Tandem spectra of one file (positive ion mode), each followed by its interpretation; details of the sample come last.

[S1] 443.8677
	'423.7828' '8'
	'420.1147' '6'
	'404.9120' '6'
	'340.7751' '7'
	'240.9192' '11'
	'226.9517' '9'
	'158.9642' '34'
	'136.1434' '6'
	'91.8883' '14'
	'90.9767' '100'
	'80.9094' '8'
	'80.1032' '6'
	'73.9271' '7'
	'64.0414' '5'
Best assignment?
Likely inorganic or metal-containing ion. Confidence 0.80. Retention 0.2 min.

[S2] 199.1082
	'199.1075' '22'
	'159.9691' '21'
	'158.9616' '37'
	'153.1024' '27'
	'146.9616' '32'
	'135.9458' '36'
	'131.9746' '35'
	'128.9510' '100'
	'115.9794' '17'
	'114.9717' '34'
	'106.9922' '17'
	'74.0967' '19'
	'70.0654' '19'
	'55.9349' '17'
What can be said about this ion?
Tentative composition C9H15N2O3+. This ion alone may not settle the call. Some main peaks are unassigned, so the spectrum may be mixed. Retention 0.9 min.

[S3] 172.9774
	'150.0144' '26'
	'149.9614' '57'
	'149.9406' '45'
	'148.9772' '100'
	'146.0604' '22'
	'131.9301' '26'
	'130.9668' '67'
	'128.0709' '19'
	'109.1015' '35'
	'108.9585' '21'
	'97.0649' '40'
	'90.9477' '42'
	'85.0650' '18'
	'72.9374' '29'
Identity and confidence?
Likely inorganic or metal-containing ion. Confidence 0.80. Retention 1.3 min.

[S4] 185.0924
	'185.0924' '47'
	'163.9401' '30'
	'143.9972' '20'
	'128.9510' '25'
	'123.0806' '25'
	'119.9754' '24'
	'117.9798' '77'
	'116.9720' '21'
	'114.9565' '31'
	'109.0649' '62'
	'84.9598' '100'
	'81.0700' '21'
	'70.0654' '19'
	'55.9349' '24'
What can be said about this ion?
Tentative composition C8H13N2O3+. This ion alone may not settle the call. Some main peaks are unassigned, so the spectrum may be mixed. Retention 2.2 min.

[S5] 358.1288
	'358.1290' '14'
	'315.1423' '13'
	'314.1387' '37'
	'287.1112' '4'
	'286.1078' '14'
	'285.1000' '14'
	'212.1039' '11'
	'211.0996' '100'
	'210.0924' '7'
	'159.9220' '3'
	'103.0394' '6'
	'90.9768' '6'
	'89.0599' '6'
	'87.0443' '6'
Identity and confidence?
Mass differences fit CO2 to 314.1387. Ranked ion formulas (unconfirmed): C19H20NO6+ 0.94. Top candidate: [M+H]+ of C19H19NO6. Assuming C19H20NO6+: fragments: 314.1387 C18H20NO4+, 286.1078 C16H16NO4+, 210.0924 C14H12NO+, 103.0394 C4H7O3+, 89.0599 C4H9O2+, 87.0443 C4H7O2+. Retention 2.3 min.

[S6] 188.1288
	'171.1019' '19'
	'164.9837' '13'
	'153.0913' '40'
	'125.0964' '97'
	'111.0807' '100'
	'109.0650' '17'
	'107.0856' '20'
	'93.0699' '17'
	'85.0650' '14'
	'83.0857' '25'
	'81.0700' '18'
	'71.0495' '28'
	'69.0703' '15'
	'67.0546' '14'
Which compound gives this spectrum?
Likely formula C9H14O3 ([M+NH4]+, ion C9H18NO3+). Confidence 0.88. Retention 2.3 min.
Fragment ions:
67.0546 = C5H7+
69.0703 = C5H9+
71.0495 = C4H7O+
81.0700 = C6H9+
83.0857 = C6H11+
85.0650 = C5H9O+
93.0699 = C7H9+ (C2H9NO3 lost)
107.0856 = C8H11+ (CH7NO3 lost)
109.0650 = C7H9O+ (C2H9NO2 lost)
111.0807 = C7H11O+ (C2H7NO2 lost)
125.0964 = C8H13O+ (CH5NO2 lost)
153.0913 = C9H13O2+ (H2O + NH3 lost)
171.1019 = C9H15O3+ (NH3 lost)

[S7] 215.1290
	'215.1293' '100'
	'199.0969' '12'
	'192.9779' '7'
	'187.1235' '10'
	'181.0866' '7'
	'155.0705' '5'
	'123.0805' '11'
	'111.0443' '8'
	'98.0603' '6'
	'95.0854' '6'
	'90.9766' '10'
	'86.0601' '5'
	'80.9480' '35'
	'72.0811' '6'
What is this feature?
Low-mass fragments fit 155.0705 C8H11O3+, 123.0805 C8H11O+, 111.0443 C6H7O2+, 95.0854 C7H11+, 72.0811 C4H10N+. Retention 2.4 min.

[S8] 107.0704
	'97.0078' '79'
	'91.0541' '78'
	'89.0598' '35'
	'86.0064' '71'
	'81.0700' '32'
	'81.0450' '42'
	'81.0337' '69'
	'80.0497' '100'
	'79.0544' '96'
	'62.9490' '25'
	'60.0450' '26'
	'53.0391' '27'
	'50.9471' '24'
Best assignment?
Likely formula C4H10O3 ([M+H]+, ion C4H11O3+). Some main peaks are unassigned, so the spectrum may be mixed. Retention 2.9 min.

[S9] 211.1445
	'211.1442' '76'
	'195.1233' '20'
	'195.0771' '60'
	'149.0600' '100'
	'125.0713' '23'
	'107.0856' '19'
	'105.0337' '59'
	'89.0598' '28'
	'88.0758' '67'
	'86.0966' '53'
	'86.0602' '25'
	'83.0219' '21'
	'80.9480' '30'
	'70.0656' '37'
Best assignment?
Tentative composition C11H19N2O2+. A better scan would help confirm this. Confidence 0.69. Retention 3.2 min.
Fragment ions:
70.0656 = C4H8N+
86.0602 = C4H8NO+
86.0966 = C5H12N+
88.0758 = C4H10NO+
105.0337 = C7H5O+
107.0856 = C8H11+
125.0713 = C6H9N2O+ (C5H10O lost)
211.1442 = precursor

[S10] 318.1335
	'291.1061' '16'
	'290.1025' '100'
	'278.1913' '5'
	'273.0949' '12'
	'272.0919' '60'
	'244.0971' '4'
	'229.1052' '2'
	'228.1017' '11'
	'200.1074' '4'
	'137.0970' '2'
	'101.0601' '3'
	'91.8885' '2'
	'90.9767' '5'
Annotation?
Likely formula C17H19NO5 ([M+H]+, ion C17H20NO5+). Confidence 0.87. Retention 3.7 min.
Fragment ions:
228.1017 = C14H14NO2+ (C3H6O3 lost)
244.0971 = C14H14NO3+ (C3H6O2 lost)
272.0919 = C15H14NO4+ (C2H6O lost)
290.1025 = C15H16NO5+ (C2H4 lost)

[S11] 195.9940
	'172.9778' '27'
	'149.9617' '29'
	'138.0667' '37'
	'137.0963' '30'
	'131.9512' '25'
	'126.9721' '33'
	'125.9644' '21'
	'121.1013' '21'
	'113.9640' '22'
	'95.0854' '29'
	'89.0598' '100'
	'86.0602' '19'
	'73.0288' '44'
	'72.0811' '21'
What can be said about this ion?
No confident match or formula. Retention 4.1 min.

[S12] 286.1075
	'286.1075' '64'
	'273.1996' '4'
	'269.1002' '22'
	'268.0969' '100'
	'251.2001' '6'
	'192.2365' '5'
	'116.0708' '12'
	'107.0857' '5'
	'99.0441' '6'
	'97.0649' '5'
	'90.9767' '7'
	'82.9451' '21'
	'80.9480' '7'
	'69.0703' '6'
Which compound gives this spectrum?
Likely Coumarin 343, O=C(O)c1cc2cc3c4c(c2oc1=O)CCCN4CCC3 (C16H15NO4, [M+H]+). Class: Coumarins and derivatives. Confidence 0.72. Retention 4.3 min.
Fragment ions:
69.0703 = C5H9+
97.0649 = C6H9O+
99.0441 = C5H7O2+
107.0857 = C8H11+
116.0708 = C5H10NO2+
268.0969 = C16H14NO3+ (H2O lost)
286.1075 = precursor
Structure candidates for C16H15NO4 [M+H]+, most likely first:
72% Coumarin 343, O=C(O)c1cc2cc3c4c(c2oc1=O)CCCN4CCC3
28% none of these

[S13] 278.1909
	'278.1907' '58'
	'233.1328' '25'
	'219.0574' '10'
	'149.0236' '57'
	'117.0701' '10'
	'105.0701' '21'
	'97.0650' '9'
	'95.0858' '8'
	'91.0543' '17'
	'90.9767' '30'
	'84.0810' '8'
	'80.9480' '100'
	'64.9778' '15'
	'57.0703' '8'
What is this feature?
Composition C20H24N+; not identified further. Some main peaks are unassigned, so the spectrum may be mixed. Retention 4.6 min.

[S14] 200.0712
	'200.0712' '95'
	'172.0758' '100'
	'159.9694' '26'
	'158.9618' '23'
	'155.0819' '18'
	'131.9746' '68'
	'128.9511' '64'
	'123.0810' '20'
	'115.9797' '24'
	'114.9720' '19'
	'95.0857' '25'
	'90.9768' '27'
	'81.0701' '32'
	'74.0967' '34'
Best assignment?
Mass differences fit CO to 172.0758. Low-mass fragments fit 123.0810 C8H11O+. Retention 5.1 min.

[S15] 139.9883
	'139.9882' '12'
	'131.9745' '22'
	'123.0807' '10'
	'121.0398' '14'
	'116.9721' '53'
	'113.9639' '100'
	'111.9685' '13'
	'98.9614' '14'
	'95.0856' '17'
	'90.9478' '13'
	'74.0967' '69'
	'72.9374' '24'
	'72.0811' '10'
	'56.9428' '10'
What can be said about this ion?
No annotation. Retention 5.2 min.

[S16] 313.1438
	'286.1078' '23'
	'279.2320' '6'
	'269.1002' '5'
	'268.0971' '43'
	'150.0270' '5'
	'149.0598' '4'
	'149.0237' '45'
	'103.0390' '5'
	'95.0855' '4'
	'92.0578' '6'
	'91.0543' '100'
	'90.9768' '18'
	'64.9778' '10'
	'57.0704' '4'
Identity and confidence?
[M+H]+ of C19H20O4; a weak lead is Benzyl butyl phthalate, CCCCOC(=O)c1ccccc1C(=O)OCc1ccccc1 or something close to it. Class: Benzene and substituted derivatives. Confidence 0.70. Retention 5.7 min.
Fragment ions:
57.0704 = C4H9+
91.0543 = C7H7+
95.0855 = C7H11+
103.0390 = C4H7O3+
149.0237 = C8H5O3+
149.0598 = C9H9O2+
Structure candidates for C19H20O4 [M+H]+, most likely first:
70% Benzyl butyl phthalate, CCCCOC(=O)c1ccccc1C(=O)OCc1ccccc1
30% none of these

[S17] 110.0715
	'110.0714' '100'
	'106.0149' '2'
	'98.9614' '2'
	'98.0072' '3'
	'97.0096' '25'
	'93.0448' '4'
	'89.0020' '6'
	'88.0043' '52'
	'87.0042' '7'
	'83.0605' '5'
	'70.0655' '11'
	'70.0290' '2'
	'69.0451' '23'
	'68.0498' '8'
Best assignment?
Composition C5H8N3+; not identified further. A better scan would help confirm this. Retention 6.7 min.

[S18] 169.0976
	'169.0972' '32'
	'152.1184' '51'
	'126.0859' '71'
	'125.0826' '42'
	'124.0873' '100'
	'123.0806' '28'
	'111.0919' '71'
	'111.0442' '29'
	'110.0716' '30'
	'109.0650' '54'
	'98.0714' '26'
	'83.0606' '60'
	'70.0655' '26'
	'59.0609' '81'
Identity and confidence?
Tentative composition C8H13N2O2+. This spectrum alone may not be enough to confirm it. Confidence 0.62. Retention 8.1 min.
Fragment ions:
59.0609 = C2H7N2+
70.0655 = C4H8N+ (C4H5NO2 lost)
83.0606 = C4H7N2+ (C4H6O2 lost)
109.0650 = C7H9O+ (CH4N2O lost)
111.0442 = C6H7O2+ (C2H6N2 lost)
111.0919 = C6H11N2+ (C2H2O2 lost)
169.0972 = precursor

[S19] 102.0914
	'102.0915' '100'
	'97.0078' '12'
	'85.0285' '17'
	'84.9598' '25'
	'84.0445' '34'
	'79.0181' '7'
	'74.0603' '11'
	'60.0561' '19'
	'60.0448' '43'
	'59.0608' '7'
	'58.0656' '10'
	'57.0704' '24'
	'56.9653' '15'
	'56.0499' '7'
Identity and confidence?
Composition C5H12NO+; not identified further. Retention 9.0 min.

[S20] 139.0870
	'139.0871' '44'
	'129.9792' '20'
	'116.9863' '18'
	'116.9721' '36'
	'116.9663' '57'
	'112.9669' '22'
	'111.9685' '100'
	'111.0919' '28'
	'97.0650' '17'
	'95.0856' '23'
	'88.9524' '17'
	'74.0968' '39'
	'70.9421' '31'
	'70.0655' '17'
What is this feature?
Mass differences fit CO to 111.0919. Low-mass fragments fit 111.0919 C6H11N2+, 97.0650 C6H9O+, 95.0856 C7H11+, 74.0968 C4H12N+, 70.0655 C4H8N+. Retention 9.1 min.

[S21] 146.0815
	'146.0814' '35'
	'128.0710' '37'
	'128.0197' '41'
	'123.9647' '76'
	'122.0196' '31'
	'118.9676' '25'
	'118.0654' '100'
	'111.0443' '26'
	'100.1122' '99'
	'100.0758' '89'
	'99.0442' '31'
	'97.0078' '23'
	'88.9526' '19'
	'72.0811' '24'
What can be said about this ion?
Likely formula C6H11NO3 ([M+H]+, ion C6H12NO3+). Retention 10.0 min.

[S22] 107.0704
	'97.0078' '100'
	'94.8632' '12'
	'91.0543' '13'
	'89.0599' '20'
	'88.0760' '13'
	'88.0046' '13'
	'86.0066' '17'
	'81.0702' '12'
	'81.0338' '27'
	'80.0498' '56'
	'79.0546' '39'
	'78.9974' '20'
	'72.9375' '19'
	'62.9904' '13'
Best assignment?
Likely formula C4H10O3 ([M+H]+, ion C4H11O3+). Some main peaks are unassigned, so the spectrum may be mixed. Retention 10.0 min.
